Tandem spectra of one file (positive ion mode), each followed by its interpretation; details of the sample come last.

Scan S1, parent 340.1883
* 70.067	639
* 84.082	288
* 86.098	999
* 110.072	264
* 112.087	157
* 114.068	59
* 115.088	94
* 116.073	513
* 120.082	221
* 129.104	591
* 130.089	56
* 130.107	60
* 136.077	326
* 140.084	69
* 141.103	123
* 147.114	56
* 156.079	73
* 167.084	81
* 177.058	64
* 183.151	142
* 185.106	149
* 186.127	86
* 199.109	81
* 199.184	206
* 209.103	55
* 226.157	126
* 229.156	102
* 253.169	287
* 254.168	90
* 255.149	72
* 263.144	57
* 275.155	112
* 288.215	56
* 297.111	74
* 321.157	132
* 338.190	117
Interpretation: Low-mass fragments fit 86.098 C5H12N+, 84.082 C5H10N+, 70.067 C4H8N+. Possible markers: 86.098 (leucine or isoleucine immonium), 84.082 (lysine or pipecolate immonium), 70.067 (proline immonium). Formula: undetermined. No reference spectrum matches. Retention time: 3.0 min.

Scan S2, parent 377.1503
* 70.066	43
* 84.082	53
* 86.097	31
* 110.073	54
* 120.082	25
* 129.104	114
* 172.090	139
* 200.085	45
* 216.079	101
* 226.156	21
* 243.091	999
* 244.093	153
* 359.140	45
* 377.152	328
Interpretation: Formula candidates: C19H25N2O4S+ 0.36. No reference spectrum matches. Retention time: 3.0 min.

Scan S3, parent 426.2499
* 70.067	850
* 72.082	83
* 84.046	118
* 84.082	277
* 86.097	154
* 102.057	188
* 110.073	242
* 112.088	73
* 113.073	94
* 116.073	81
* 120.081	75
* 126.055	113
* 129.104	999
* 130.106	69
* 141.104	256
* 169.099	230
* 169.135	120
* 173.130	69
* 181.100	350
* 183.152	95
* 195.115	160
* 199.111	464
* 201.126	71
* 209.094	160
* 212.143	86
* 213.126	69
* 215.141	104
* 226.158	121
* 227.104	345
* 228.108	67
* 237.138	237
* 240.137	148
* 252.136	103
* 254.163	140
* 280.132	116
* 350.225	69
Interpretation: Low-mass fragments fit 86.097 C5H12N+, 84.046 C4H6NO+, 72.082 C4H10N+, 70.067 C4H8N+. Possible markers: 86.097 (leucine or isoleucine immonium), 70.067 (proline immonium). Formula: undetermined. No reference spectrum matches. Retention time: 3.0 min.

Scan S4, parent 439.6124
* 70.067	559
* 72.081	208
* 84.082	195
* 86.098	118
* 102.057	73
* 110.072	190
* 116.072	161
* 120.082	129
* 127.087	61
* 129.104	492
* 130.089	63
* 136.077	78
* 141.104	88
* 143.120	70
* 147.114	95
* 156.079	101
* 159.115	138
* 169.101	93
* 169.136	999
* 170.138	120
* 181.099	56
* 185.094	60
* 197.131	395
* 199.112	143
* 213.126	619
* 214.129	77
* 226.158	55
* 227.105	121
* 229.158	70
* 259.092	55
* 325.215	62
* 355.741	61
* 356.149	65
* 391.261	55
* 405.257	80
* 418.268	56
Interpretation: Low-mass fragments fit 127.087 C6H11N2O+, 84.082 C5H10N+, 72.081 C4H10N+. Possible markers: 84.082 (lysine or pipecolate immonium). Formula: undetermined. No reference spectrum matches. Retention time: 3.0 min.

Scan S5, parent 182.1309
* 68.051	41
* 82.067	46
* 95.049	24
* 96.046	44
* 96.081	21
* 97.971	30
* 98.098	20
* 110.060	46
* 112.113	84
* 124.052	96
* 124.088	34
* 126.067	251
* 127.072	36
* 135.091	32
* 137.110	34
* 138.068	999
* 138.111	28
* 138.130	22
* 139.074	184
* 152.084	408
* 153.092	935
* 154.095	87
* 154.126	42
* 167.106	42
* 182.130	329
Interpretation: Mass differences fit C4H8 to 126.067. Low-mass fragments fit 112.113 C7H14N+. Formula candidates: C7H21NO2P+ 0.08. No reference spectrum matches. Retention time: 3.0 min.

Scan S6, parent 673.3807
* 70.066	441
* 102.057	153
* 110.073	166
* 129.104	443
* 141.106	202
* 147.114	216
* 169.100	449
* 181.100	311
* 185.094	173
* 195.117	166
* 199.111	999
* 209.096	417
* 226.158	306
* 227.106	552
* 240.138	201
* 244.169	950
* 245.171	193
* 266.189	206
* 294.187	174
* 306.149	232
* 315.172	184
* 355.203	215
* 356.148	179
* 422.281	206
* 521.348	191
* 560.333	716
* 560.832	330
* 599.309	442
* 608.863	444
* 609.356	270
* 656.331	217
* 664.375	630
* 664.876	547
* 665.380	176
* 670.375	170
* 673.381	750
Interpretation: Low-mass fragments fit 70.066 C4H8N+. Possible markers: 70.066 (proline immonium). Formula: undetermined. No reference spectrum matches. Retention time: 3.0 min.

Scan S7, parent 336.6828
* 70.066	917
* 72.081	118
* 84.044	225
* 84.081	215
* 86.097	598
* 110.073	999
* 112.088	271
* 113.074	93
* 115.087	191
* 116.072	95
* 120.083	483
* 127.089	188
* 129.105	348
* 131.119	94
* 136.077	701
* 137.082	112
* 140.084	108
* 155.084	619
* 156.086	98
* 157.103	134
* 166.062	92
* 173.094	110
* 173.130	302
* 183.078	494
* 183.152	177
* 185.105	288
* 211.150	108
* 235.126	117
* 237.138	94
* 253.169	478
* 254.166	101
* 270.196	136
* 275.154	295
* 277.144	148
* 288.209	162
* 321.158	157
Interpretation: Low-mass fragments fit 115.087 C5H11N2O+, 86.097 C5H12N+, 84.081 C5H10N+, 84.044 C4H6NO+, 72.081 C4H10N+, 70.066 C4H8N+. Possible markers: 86.097 (leucine or isoleucine immonium), 84.081 (lysine or pipecolate immonium), 84.044 (glutamate or glutamine fragment). Formula: undetermined. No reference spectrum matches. Retention time: 3.0 min.

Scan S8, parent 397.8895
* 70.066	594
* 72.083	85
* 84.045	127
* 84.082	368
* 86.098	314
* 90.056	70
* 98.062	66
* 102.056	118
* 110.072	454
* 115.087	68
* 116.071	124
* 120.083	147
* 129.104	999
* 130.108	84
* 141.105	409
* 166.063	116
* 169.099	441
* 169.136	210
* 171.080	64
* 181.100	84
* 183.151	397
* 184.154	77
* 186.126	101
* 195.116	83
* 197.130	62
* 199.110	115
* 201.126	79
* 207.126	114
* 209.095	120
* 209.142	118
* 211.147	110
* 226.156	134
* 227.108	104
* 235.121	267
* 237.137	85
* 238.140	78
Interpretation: Low-mass fragments fit 116.071 C5H10NO2+, 115.087 C5H11N2O+, 90.056 C3H8NO2+, 84.082 C5H10N+, 84.045 C4H6NO+, 70.066 C4H8N+. Possible markers: 84.082 (lysine or pipecolate immonium), 70.066 (proline immonium). Formula: undetermined. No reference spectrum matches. Retention time: 3.0 min.

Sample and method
Source given for the study: food metagenome
Acquired on: maXis
Study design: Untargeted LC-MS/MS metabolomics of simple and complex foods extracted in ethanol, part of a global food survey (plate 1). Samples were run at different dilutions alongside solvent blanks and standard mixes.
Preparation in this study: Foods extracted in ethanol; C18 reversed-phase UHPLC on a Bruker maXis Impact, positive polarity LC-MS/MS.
Material: food
Extract: ethanol
Method: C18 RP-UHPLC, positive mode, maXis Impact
Dose: 1x dilution
Title: FOOD Project - Plate 1
Keywords: Global FoodOmics, plate_1, simple and complex
